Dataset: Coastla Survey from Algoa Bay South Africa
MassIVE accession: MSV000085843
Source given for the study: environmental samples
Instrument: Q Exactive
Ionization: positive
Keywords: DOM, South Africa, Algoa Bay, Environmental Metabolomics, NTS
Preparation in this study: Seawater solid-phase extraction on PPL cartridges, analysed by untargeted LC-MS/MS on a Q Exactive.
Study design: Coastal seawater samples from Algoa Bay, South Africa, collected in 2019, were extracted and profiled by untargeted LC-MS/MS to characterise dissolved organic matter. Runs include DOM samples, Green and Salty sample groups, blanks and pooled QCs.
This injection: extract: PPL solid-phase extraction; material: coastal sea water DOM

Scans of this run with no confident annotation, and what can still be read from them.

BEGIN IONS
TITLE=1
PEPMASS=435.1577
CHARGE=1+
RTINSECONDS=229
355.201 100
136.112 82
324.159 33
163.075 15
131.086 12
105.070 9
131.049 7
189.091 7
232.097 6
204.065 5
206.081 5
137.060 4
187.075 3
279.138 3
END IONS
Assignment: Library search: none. Tentative formulas, best first: C21H27N2O6S+ (91% of fragment height). Top candidate: [M+H]+ of C21H26N2O6S. If C21H27N2O6S+: peaks explained: 355.201 C21H27N2O3+, 324.159 C20H22NO3+, 232.097 C13H14NO3+, 206.081 C11H12NO3+, 204.065 C11H10NO3+, 189.091 C12H13O2+, 163.075 C10H11O2+, 136.112 C9H14N+, 131.086 C10H11+, 131.049 C9H7O+, 105.070 C8H9+. Neutral losses: SO3 to 355.201.

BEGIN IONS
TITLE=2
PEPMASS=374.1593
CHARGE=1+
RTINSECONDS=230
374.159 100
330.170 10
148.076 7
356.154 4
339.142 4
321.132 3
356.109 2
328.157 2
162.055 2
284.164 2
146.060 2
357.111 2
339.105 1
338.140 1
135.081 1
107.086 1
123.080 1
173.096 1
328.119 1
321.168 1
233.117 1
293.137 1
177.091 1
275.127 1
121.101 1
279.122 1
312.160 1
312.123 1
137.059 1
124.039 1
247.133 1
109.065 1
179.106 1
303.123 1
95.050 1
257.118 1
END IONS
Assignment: Ion C20H24NO6+, likely [M+H]+ of C20H23NO6; structure open.
Assigned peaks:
  374.159 = precursor
  338.140 = C20H20NO4+ loss of 2 H2O
  330.170 = C19H24NO4+ loss of CO2
  328.119 = C18H18NO5+ loss of C2H6O
  312.160 = C19H22NO3+ loss of CH2O3
  303.123 = C17H19O5+ loss of C3H5NO
  257.118 = C16H17O3+
  247.133 = C15H19O3+
  233.117 = C14H17O3+
  179.106 = C11H15O2+
  177.091 = C11H13O2+
  173.096 = C12H13O+
  162.055 = C9H8NO2+
  148.076 = C9H10NO+
  146.060 = C9H8NO+
  137.059 = C8H9O2+
  124.039 = C6H6NO2+
  123.080 = C8H11O+
  121.101 = C9H13+
  109.065 = C7H9O+
  107.086 = C8H11+
  95.050 = C6H7O+

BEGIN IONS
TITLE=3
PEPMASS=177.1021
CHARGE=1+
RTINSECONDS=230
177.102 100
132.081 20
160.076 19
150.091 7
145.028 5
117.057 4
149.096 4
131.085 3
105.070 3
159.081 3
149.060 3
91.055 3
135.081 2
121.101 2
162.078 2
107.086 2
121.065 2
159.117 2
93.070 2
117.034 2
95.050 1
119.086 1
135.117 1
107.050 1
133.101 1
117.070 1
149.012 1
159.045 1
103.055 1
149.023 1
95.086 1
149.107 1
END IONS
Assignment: Ion C10H13N2O+, likely [M+H]+ of C10H12N2O; structure open.
Assigned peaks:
  177.102 = precursor
  160.076 = C10H10NO+ loss of NH3
  150.091 = C9H12NO+ loss of HCN
  132.081 = C9H10N+ loss of CH3NO
  121.101 = C9H13+ loss of CN2O
  121.065 = C8H9O+ loss of C2H4N2
  119.086 = C9H11+ loss of CH2N2O
  117.070 = C9H9+ loss of CH4N2O
  117.057 = C8H7N+•
  117.034 = C8H5O+ loss of C2H8N2
  107.086 = C8H11+ loss of C2H2N2O
  107.050 = C7H7O+ loss of C3H6N2
  105.070 = C8H9+ loss of C2H4N2O
  95.050 = C6H7O+ loss of C4H6N2
  93.070 = C7H9+ loss of C3H4N2O
  91.055 = C7H7+ loss of C3H6N2O

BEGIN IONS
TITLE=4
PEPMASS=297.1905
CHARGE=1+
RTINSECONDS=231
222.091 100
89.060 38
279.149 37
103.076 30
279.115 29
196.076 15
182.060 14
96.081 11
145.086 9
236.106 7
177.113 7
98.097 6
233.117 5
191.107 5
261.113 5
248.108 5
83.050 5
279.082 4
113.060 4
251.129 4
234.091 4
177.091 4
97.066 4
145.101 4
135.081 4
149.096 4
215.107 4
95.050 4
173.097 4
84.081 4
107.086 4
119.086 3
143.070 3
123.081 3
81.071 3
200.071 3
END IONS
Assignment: Ion formula C13H29O7+; adduct and structure open. A better scan would help confirm this. Much of the strong signal is not assigned to this ion.

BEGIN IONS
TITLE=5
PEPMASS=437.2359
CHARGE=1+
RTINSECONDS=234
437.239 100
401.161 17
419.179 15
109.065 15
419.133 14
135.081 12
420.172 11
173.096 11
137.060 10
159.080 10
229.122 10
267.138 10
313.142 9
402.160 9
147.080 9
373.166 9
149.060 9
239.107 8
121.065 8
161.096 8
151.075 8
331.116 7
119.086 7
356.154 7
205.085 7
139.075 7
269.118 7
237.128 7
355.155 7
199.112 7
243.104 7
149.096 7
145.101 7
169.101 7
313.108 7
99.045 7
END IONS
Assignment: Ion formula C18H38NaO10+; adduct and structure open. This ion alone may not settle the call.

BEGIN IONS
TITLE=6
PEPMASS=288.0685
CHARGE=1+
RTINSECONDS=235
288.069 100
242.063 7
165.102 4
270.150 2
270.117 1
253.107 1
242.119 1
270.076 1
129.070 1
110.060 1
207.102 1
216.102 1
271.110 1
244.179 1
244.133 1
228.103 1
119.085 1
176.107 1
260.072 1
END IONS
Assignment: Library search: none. No confident formula. Small ions: 129.070 C10H9+, 119.085 C9H11+, 110.060 C6H8NO+.

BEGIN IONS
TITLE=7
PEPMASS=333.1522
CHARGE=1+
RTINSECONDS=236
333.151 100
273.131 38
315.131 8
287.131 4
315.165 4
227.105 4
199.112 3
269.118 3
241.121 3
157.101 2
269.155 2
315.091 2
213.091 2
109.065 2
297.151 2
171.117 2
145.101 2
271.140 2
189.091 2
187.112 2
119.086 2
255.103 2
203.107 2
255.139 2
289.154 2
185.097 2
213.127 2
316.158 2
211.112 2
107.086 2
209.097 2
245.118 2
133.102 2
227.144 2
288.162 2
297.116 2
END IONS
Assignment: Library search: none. Tentative formulas, best first: C19H25O3S+ (61% of fragment height). Neutral losses: C2H4O2 to 273.131. Small ions: 171.117 C13H15+, 157.101 C12H13+, 145.101 C11H13+, 119.086 C9H11+, 109.065 C7H9O+.

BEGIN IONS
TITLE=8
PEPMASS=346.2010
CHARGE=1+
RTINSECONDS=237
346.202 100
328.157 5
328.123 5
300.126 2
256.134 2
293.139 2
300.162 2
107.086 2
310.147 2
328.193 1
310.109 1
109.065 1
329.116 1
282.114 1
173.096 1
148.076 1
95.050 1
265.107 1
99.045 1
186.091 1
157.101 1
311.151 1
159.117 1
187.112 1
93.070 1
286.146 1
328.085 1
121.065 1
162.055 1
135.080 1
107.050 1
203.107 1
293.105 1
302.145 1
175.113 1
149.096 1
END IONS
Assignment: Best ion formula, uncertain: C20H28NO4+.

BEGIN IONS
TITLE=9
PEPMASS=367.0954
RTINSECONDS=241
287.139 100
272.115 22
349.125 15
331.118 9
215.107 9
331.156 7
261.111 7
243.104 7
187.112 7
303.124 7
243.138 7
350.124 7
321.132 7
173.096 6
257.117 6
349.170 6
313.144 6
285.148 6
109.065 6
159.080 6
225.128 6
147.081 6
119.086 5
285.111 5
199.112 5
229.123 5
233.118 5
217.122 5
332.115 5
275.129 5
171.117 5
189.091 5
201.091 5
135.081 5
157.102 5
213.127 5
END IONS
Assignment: Best ion formula, uncertain: C16H19N2O6S+.
Assigned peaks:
  287.139 = C16H19N2O3+ loss of SO3
  272.115 = C15H16N2O3+•
  233.118 = C14H17O3+
  229.123 = C15H17O2+
  217.122 = C14H17O2+
  215.107 = C14H15O2+
  213.127 = C15H17O+
  201.091 = C13H13O2+
  199.112 = C14H15O+
  189.091 = C12H13O2+
  187.112 = C13H15O+
  173.096 = C12H13O+
  171.117 = C13H15+
  159.080 = C11H11O+
  157.102 = C12H13+
  147.081 = C10H11O+
  119.086 = C9H11+
  109.065 = C7H9O+

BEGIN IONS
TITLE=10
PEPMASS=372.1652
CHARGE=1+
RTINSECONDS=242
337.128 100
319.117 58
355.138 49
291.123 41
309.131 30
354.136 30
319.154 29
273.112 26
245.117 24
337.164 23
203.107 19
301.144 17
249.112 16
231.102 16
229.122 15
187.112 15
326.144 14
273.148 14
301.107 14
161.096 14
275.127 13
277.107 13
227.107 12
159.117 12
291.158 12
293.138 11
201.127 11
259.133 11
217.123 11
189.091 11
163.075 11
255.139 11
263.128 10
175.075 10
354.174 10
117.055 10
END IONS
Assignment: Ion C17H26NO8+, likely [M+NH4]+ of C17H22O8; structure open.

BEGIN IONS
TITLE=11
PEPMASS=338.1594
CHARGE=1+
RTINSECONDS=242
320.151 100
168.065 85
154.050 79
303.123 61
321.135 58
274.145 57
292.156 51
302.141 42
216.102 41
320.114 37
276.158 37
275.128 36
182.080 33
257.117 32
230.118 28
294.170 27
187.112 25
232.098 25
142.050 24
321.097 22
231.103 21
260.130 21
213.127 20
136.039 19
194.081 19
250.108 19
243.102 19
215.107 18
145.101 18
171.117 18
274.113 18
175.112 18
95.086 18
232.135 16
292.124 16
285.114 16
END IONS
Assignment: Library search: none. No confident formula. Neutral losses: NH3 to 321.135, H2O + NH3 to 303.123, CH2O2 to 292.156, CH2O2 + H2O to 274.145. Small ions: 171.117 C13H15+, 168.065 C8H10NO3+, 154.050 C7H8NO3+, 145.101 C11H13+, 142.050 C6H8NO3+, 95.086 C7H11+.

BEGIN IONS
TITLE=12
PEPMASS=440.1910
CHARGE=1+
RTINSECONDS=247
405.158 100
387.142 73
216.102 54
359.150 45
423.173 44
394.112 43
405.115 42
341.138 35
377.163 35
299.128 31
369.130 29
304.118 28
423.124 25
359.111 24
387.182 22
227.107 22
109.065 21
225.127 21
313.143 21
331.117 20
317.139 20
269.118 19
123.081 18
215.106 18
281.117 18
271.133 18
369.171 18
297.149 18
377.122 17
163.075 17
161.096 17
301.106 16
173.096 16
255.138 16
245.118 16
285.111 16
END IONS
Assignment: Ion formula C21H30NO9+; adduct and structure open.

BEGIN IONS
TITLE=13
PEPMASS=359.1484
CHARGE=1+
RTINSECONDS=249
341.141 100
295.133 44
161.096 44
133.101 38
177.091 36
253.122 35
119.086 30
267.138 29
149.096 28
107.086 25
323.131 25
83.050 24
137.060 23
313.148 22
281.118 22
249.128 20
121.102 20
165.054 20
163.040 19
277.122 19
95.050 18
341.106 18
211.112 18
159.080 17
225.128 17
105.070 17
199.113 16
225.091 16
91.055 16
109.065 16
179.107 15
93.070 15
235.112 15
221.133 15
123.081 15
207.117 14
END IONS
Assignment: Ion formula C20H23O6+; adduct and structure open.
Assigned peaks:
  295.133 = C19H19O3+ loss of CH2O2 + H2O
  281.118 = C18H17O3+ loss of C2H6O3
  277.122 = C19H17O2+ loss of CH6O4
  267.138 = C18H19O2+ loss of C2H4O4
  249.128 = C18H17O+
  235.112 = C17H15O+
  225.128 = C16H17O+
  225.091 = C15H13O2+
  221.133 = C17H17+
  211.112 = C15H15O+
  207.117 = C16H15+
  199.113 = C14H15O+
  179.107 = C11H15O2+
  177.091 = C11H13O2+
  165.054 = C9H9O3+
  163.040 = C9H7O3+
  161.096 = C11H13O+
  159.080 = C11H11O+
  149.096 = C10H13O+
  137.060 = C8H9O2+
  133.101 = C10H13+
  123.081 = C8H11O+
  121.102 = C9H13+
  119.086 = C9H11+
  109.065 = C7H9O+
  107.086 = C8H11+
  105.070 = C8H9+
  95.050 = C6H7O+
  93.070 = C7H9+
  91.055 = C7H7+
  83.050 = C5H7O+

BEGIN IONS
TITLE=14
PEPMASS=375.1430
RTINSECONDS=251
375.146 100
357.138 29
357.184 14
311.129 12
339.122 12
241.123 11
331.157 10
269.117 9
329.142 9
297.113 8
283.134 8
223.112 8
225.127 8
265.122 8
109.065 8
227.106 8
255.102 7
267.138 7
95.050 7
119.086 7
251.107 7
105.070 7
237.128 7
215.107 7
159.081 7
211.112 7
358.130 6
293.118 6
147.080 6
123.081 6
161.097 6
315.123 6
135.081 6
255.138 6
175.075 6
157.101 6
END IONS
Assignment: Ion C20H23O7+, likely [M+H]+ of C20H22O7; structure open.
Assigned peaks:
  375.146 = precursor
  315.123 = C18H19O5+ loss of C2H4O2
  297.113 = C18H17O4+ loss of C2H6O3
  293.118 = C19H17O3+ loss of CH6O4
  283.134 = C18H19O3+ loss of C2H4O4
  269.117 = C17H17O3+
  267.138 = C18H19O2+
  265.122 = C18H17O2+
  255.138 = C17H19O2+
  255.102 = C16H15O3+
  251.107 = C17H15O2+
  241.123 = C16H17O2+
  237.128 = C17H17O+
  227.106 = C15H15O2+
  225.127 = C16H17O+
  223.112 = C16H15O+
  215.107 = C14H15O2+
  211.112 = C15H15O+
  175.075 = C11H11O2+
  161.097 = C11H13O+
  159.081 = C11H11O+
  157.101 = C12H13+
  147.080 = C10H11O+
  123.081 = C8H11O+
  119.086 = C9H11+
  109.065 = C7H9O+
  105.070 = C8H9+
  95.050 = C6H7O+

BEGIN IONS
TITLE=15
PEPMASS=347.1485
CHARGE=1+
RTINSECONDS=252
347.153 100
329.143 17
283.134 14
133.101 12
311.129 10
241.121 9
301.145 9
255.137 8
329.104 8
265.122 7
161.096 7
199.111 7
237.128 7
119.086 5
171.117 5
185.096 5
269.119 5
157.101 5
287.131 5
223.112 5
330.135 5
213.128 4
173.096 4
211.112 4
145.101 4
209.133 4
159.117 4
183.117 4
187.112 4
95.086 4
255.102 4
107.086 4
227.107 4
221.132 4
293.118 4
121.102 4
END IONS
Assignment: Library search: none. No confident formula. Neutral losses: 2 H2O to 311.129, CH2O2 + H2O to 283.134, C6H10O5 to 185.096, C6H8O6 to 171.117. Small ions: 171.117 C13H15+, 159.117 C12H15+, 157.101 C12H13+, 145.101 C11H13+, 133.101 C10H13+, 121.102 C9H13+, 119.086 C9H11+, 107.086 C8H11+, 95.086 C7H11+.

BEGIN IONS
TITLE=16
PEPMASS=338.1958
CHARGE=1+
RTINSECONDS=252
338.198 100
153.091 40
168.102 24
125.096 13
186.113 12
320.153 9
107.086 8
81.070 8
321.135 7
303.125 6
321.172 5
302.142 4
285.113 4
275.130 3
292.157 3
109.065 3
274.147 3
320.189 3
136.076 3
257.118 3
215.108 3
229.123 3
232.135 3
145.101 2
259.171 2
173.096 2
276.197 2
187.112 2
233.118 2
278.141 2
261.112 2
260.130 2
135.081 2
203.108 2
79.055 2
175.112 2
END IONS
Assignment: Ion C18H28NO5+, likely [M+H]+ of C18H27NO5; structure open.
Assigned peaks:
  338.198 = precursor
  276.197 = C17H26NO2+ loss of CH2O3
  259.171 = C17H23O2+ loss of CH5NO3
  257.118 = C16H17O3+ loss of C2H11NO2
  233.118 = C14H17O3+
  229.123 = C15H17O2+
  203.108 = C13H15O2+
  187.112 = C13H15O+
  186.113 = C9H16NO3+
  175.112 = C12H15O+
  173.096 = C12H13O+
  168.102 = C9H14NO2+
  153.091 = C9H13O2+
  145.101 = C11H13+
  136.076 = C8H10NO+
  125.096 = C8H13O+
  109.065 = C7H9O+
  107.086 = C8H11+
  81.070 = C6H9+
  79.055 = C6H7+
